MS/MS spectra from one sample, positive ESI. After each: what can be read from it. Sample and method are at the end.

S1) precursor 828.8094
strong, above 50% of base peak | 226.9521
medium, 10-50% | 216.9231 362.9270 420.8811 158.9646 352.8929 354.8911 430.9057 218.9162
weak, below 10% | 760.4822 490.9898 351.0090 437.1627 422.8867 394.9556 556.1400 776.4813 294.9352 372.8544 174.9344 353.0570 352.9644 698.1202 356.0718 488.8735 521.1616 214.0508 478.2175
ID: Probably not a sample metabolite as such: salt cluster ion, C11H11O22ClNa13+. Eluted at 20.4 min.

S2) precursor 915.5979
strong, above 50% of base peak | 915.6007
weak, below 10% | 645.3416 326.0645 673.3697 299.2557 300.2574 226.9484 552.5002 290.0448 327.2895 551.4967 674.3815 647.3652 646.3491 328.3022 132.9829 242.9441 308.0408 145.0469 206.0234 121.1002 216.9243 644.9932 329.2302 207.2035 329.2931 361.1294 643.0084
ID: A weak lead: PI 40:4, C49H87O13P, [M+H]+. Eluted at 20.5 min.
Assigned peaks: 915.6007: C49H88O13P+ (precursor); 673.3697: C34H58O11P+; 327.2895: C20H39O3+; 299.2557: C18H35O3+; 121.1002: C9H13+

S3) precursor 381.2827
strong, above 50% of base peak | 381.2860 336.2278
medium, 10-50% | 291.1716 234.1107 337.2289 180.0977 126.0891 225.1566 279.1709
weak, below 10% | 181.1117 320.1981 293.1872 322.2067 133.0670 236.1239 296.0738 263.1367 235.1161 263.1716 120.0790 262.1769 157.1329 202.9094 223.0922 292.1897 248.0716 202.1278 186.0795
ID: Tentative composition C20H37N4O3+. This scan alone may not settle the call. Eluted at 20.5 min.

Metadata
Organism listed for the study: Colostethus panamansis
Mass spectrometer: maXis
Setting: ventral skin
Medium: R2A broth
Extract: ethyl acetate
Title: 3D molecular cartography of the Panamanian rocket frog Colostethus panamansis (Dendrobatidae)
